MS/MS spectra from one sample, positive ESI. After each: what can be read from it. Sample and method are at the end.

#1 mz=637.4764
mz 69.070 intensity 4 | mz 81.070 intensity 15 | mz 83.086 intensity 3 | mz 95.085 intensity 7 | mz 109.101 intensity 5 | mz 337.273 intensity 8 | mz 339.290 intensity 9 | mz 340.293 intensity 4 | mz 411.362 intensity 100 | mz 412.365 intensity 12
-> Low-mass fragments fit 95.085 C7H11+, 81.070 C6H9+. Ranked ion formulas (unconfirmed): C36H65N2O7+ 0.28. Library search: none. tR 410 s.

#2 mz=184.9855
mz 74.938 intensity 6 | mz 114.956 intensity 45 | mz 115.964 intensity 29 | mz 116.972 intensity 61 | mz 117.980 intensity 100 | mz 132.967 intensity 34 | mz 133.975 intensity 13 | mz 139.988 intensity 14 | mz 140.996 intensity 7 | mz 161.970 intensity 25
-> Reads as inorganic or metal-containing ion. tR 410 s.

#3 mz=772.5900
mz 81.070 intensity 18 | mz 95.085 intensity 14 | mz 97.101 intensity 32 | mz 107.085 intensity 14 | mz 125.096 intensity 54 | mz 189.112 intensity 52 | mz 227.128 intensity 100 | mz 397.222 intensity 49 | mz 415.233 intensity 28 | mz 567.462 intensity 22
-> Tentative composition C43H82NO10+. tR 411 s.
Assigned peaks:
  81.070: C6H9+
  95.085: C7H11+
  97.101: C7H13+
  107.085: C8H11+
  189.112: C9H17O4+
  227.128: C12H19O4+
  397.222: C21H33O7+
  415.233: C21H35O8+
  567.462: C34H63O6+

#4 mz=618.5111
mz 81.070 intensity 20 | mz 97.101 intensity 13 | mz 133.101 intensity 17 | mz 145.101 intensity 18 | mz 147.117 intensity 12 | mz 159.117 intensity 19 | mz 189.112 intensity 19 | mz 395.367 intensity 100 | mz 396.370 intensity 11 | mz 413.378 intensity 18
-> C38H68NO5+; most likely C38H64O5 as [M+NH4]+. No structure assigned. tR 414 s.
Assigned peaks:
  81.070: C6H9+
  97.101: C7H13+
  145.101: C11H13+
  147.117: C11H15+
  159.117: C12H15+
  189.112: C9H17O4+
  395.367: C29H47+
  413.378: C29H49O+

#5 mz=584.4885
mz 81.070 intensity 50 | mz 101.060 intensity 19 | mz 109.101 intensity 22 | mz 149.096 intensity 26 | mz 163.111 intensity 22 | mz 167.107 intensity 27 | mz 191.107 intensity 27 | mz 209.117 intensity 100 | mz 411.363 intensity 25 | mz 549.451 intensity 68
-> Losses from the precursor: H2O + NH3 to 549.451. Ranked ion formulas (unconfirmed): C34H66NO6+ 0.68. The first would be C34H62O6 as [M+NH4]+. Assuming C34H66NO6+: peaks explained: 549.451 C34H61O5+, 209.117 C12H17O3+, 191.107 C12H15O2+, 167.107 C10H15O2+, 163.111 C11H15O+, 109.101 C8H13+, 101.060 C5H9O2+, 81.070 C6H9+. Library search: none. tR 417 s.

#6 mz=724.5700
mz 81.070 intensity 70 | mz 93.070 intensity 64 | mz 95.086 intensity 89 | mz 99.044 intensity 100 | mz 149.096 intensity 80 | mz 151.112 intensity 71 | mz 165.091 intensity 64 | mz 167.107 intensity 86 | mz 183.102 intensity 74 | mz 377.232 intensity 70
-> Ranked ion formulas (unconfirmed): C42H78NO8+ 0.59. The first would be C42H77NO8 as [M+H]+. Assuming C42H78NO8+: fragment formulas: 377.232 C22H33O5+, 183.102 C10H15O3+, 167.107 C10H15O2+, 165.091 C10H13O2+, 151.112 C10H15O+, 99.044 C5H7O2+, 95.086 C7H11+, 93.070 C7H9+, 81.070 C6H9+. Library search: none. tR 417 s.

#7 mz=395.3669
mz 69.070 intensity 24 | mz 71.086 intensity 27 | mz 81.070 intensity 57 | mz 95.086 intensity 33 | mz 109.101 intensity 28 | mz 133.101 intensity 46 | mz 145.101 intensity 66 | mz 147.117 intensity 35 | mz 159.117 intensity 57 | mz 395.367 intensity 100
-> C29H47+; most likely C29H50O2 as [M+H-2H2O]+. No structure assigned. Likely class: Steroids and steroid derivatives. tR 418 s.
Assigned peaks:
  69.070: C5H9+
  71.086: C5H11+
  81.070: C6H9+
  95.086: C7H11+
  109.101: C8H13+
  145.101: C11H13+
  147.117: C11H15+
  159.117: C12H15+
  395.367: C29H47+ (precursor)

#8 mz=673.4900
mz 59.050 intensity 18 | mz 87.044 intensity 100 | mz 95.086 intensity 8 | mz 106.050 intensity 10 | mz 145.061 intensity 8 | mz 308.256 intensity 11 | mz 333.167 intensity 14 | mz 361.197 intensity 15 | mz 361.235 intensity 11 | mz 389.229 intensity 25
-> Low-mass fragments fit 145.061 C5H9N2O3+, 106.050 C3H8NO3+, 95.086 C7H11+, 87.044 C4H7O2+, 59.050 C3H7O+. No confident formula. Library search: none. tR 419 s.

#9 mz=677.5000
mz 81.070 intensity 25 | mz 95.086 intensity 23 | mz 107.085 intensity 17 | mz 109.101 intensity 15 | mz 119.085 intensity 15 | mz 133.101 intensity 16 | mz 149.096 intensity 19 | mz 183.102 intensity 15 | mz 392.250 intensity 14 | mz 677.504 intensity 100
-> Low-mass fragments fit 119.085 C9H11+, 109.101 C8H13+, 107.085 C8H11+, 95.086 C7H11+, 81.070 C6H9+. No confident formula. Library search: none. tR 419 s.

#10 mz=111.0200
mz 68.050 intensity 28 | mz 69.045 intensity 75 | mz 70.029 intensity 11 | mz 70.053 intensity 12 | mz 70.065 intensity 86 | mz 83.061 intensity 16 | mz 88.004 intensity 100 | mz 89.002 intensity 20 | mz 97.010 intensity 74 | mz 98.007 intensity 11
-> No confident formula. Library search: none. tR 421 s.

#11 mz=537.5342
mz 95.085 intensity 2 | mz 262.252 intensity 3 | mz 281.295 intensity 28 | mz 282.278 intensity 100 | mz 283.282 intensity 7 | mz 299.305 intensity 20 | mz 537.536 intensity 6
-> [M+H]+ of C34H68N2O2; a weak lead is N-[2-(hexadecanoylamino)ethyl]hexadecanamide, CCCCCCCCCCCCCCCC(=O)NCCNC(=O)CCCCCCCCCCCCCCC or something close to it. Likely class: Fatty Acyls. tR 421 s.
Possible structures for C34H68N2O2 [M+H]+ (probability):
  0.68 N-[2-(hexadecanoylamino)ethyl]hexadecanamide, CCCCCCCCCCCCCCCC(=O)NCCNC(=O)CCCCCCCCCCCCCCC
  0.32 something else
Assigned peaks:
  281.295: C18H37N2+
  282.278: C18H36NO+
  299.305: C18H39N2O+
  537.536: C34H69N2O2+ (precursor)

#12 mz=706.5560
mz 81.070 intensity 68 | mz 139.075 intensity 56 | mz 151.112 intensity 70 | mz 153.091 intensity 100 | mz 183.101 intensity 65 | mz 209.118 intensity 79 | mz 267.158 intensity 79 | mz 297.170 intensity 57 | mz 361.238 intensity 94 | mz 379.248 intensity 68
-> Low-mass fragments fit 81.070 C6H9+. No confident formula. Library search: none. tR 425 s.

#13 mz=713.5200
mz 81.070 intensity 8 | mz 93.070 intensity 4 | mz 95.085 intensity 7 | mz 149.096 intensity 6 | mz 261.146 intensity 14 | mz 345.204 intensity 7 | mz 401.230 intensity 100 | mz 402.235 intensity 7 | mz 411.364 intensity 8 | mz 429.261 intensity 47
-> Low-mass fragments fit 95.085 C7H11+, 81.070 C6H9+. Ranked ion formulas (unconfirmed): C39H74N2O7P+ 0.09. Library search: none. tR 427 s.

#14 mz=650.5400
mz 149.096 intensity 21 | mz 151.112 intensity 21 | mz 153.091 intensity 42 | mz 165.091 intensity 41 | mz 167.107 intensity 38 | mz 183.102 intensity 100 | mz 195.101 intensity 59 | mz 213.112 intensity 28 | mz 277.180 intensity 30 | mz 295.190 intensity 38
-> No confident formula. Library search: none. tR 427 s.

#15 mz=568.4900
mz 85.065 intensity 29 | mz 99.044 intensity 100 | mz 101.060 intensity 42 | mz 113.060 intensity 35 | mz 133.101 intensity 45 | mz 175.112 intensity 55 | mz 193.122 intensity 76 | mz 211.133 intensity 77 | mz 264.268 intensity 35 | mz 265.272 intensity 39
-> [M+H]+ of C34H65NO5; a weak lead is CC(C)CCCCCCCCCCCC(=O)OC(CCCCCCCCCCCC(C)C)CC(=O)NCC(=O)O or something close to it. Likely class: Carboxylic acids and derivatives. A better scan would help confirm this. tR 428 s.
Possible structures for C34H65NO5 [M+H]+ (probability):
  0.39 CC(C)CCCCCCCCCCCC(=O)OC(CCCCCCCCCCCC(C)C)CC(=O)NCC(=O)O
  0.61 something else
Assigned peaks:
  85.065: C5H9O+
  99.044: C5H7O2+
  101.060: C5H9O2+
  113.060: C6H9O2+
  175.112: C12H15O+
  193.122: C12H17O2+
  211.133: C12H19O3+
  264.268: C18H34N+

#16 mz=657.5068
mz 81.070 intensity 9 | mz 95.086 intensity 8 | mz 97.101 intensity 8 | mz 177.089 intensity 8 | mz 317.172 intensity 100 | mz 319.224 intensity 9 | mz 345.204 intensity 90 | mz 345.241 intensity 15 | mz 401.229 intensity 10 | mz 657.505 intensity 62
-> Tentative composition C39H70NaO6+. tR 429 s.
Assigned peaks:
  81.070: C6H9+
  95.086: C7H11+
  97.101: C7H13+
  177.089: C9H14NaO2+
  317.172: C17H26NaO4+
  319.224: C18H32NaO3+
  401.229: C22H34NaO5+
  657.505: C39H70NaO6+ (precursor)

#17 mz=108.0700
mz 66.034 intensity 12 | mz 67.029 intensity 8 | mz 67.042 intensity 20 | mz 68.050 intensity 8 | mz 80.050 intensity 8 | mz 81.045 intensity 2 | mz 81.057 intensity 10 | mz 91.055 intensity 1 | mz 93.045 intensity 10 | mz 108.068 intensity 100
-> Low-mass fragments fit 93.045 C5H5N2+, 81.045 C4H5N2+, 80.050 C5H6N+, 68.050 C4H6N+, 67.029 C3H3N2+, 66.034 C4H4N+. No confident formula. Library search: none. tR 429 s.

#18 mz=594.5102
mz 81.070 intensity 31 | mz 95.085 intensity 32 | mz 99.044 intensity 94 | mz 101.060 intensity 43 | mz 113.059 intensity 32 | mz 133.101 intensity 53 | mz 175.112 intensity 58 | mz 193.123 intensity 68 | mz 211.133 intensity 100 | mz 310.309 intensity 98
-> Tentative composition C36H68NO5+. A better scan would help confirm this. tR 429 s.
Assigned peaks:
  81.070: C6H9+
  95.085: C7H11+
  99.044: C5H7O2+
  101.060: C5H9O2+
  113.059: C6H9O2+
  175.112: C12H15O+
  193.123: C12H17O2+
  211.133: C12H19O3+
  310.309: C20H40NO+

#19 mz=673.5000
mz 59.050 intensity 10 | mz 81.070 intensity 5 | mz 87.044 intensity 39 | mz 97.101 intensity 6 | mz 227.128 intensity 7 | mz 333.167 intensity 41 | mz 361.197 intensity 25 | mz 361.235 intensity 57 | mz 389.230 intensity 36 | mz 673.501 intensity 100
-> Low-mass fragments fit 97.101 C7H13+, 87.044 C4H7O2+, 81.070 C6H9+, 59.050 C3H7O+. No confident formula. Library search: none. tR 430 s.

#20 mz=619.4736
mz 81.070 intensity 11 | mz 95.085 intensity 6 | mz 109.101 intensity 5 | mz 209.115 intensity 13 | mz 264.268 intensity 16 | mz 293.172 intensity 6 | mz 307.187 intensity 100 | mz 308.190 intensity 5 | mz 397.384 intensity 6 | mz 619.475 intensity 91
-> Low-mass fragments fit 95.085 C7H11+, 81.070 C6H9+. No confident formula. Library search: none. tR 430 s.

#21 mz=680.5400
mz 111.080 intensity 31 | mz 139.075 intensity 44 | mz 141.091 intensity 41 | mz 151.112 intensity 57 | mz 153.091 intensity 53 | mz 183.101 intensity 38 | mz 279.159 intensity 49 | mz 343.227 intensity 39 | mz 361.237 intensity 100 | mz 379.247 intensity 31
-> Ranked ion formulas (unconfirmed): C35H74N3O9+ 0.28. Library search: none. tR 436 s.

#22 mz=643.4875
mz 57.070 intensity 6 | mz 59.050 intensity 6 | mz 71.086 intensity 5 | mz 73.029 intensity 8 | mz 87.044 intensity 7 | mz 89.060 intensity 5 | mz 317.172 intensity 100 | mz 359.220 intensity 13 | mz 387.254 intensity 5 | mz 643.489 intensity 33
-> Low-mass fragments fit 89.060 C4H9O2+, 87.044 C4H7O2+, 73.029 C3H5O2+, 59.050 C3H7O+, 57.070 C4H9+. Ranked ion formulas (unconfirmed): C35H67N2O8+ 0.26. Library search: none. tR 436 s.

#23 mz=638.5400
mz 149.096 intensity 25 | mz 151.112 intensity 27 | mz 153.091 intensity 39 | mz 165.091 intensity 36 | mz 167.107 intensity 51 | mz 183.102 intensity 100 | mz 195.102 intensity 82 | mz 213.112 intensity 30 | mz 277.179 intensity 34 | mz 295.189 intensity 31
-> No confident formula. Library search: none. tR 437 s.

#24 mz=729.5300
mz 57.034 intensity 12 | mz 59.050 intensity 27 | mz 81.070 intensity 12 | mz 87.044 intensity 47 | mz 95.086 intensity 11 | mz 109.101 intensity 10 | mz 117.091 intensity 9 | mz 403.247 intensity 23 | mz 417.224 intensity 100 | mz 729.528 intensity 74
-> Low-mass fragments fit 109.101 C8H13+, 95.086 C7H11+, 87.044 C4H7O2+, 81.070 C6H9+, 59.050 C3H7O+, 57.034 C3H5O+. No confident formula. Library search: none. tR 437 s.

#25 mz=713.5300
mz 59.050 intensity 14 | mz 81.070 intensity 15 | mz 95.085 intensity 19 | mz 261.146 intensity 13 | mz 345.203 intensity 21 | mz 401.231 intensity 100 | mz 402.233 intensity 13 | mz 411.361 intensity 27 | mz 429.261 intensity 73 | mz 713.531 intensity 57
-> Low-mass fragments fit 95.085 C7H11+, 81.070 C6H9+, 59.050 C3H7O+. Ranked ion formulas (unconfirmed): C39H73N2O9+ 0.14. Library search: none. tR 438 s.

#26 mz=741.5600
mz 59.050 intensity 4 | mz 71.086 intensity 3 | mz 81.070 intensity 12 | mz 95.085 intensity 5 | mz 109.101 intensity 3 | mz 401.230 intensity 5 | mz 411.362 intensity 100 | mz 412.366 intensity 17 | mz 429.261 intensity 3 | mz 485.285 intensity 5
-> Low-mass fragments fit 95.085 C7H11+, 81.070 C6H9+. No confident formula. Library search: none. tR 439 s.

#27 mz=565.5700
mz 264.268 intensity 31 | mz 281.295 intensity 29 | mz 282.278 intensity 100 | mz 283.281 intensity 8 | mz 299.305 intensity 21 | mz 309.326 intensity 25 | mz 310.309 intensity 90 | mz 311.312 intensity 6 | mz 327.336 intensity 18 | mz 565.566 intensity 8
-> [M+H]+ of C36H72N2O2; probably N-[2-(hexadecanoylamino)ethyl]octadecanamide, CCCCCCCCCCCCCCCCCC(=O)NCCNC(=O)CCCCCCCCCCCCCCC or a near isomer. tR 439 s.
Possible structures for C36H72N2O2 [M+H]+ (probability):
  0.72 N-[2-(hexadecanoylamino)ethyl]octadecanamide, CCCCCCCCCCCCCCCCCC(=O)NCCNC(=O)CCCCCCCCCCCCCCC
  0.28 something else
Assigned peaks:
  264.268: C18H34N+
  281.295: C18H37N2+
  282.278: C18H36NO+
  299.305: C18H39N2O+
  309.326: C20H41N2+
  310.309: C20H40NO+
  327.336: C20H43N2O+
  565.566: C36H73N2O2+ (precursor)

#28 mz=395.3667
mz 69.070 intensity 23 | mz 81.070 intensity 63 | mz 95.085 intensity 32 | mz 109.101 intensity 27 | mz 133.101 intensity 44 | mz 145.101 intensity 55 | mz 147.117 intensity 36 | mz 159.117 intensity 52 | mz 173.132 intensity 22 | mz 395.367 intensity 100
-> C29H47+; most likely C29H50O2 as [M+H-2H2O]+. No structure assigned. tR 439 s.
Assigned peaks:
  69.070: C5H9+
  81.070: C6H9+
  95.085: C7H11+
  109.101: C8H13+
  145.101: C11H13+
  147.117: C11H15+
  159.117: C12H15+
  173.132: C13H17+
  395.367: C29H47+ (precursor)

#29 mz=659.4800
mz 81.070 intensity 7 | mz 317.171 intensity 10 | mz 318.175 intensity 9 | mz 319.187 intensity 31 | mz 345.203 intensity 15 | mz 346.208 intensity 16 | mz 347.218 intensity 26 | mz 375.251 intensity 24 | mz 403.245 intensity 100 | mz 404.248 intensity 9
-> Low-mass fragments fit 81.070 C6H9+. No confident formula. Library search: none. tR 440 s.

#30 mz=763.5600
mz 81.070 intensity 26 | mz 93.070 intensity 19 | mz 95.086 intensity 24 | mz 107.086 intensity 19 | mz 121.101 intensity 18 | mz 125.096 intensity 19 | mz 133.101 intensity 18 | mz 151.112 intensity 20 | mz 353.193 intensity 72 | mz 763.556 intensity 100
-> Low-mass fragments fit 107.086 C8H11+, 95.086 C7H11+, 93.070 C7H9+, 81.070 C6H9+. No confident formula. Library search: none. tR 440 s.

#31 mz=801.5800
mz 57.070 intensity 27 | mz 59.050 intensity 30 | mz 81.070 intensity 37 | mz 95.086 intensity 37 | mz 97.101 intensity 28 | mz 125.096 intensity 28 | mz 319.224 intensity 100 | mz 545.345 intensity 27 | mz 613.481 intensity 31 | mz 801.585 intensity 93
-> Tentative composition C46H82NaO9+. tR 440 s.
Assigned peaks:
  57.070: C4H9+
  59.050: C3H7O+
  81.070: C6H9+
  95.086: C7H11+
  97.101: C7H13+
  319.224: C18H32NaO3+
  545.345: C30H50NaO7+
  801.585: C46H82NaO9+ (precursor)

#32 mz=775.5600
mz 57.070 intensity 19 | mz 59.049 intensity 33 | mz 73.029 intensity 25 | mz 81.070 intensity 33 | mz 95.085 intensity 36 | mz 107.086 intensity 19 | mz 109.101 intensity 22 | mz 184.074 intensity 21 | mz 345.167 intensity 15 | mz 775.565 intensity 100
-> Low-mass fragments fit 109.101 C8H13+, 107.086 C8H11+, 95.085 C7H11+, 81.070 C6H9+, 73.029 C3H5O2+, 59.049 C3H7O+, 57.070 C4H9+. No confident formula. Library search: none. tR 441 s.

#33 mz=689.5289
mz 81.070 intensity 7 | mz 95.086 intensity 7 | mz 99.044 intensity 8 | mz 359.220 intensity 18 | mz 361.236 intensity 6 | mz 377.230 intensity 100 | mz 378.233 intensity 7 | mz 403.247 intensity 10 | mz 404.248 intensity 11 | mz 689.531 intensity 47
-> Low-mass fragments fit 95.086 C7H11+, 81.070 C6H9+. No confident formula. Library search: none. tR 443 s.

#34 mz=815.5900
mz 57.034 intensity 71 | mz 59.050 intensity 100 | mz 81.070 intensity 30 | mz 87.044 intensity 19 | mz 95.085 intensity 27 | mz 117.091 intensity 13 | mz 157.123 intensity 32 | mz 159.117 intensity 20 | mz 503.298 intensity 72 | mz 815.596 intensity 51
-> Low-mass fragments fit 159.117 C12H15+, 95.085 C7H11+, 87.044 C4H7O2+, 81.070 C6H9+, 59.050 C3H7O+, 57.034 C3H5O+. No confident formula. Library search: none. tR 444 s.

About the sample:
Source: Homo sapiens
Acquired on: Q Exactive
Study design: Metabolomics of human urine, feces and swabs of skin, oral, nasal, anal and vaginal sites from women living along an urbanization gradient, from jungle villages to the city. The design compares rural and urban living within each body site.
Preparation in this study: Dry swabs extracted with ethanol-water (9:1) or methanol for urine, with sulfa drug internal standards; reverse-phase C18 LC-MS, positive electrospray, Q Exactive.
Sample metadata: extract: ethanol-water (9:1); clinical group: healthy; material: feces; method: C18 positive ESI, Q Exactive
Data set: Amerindians UrbanizationGradient
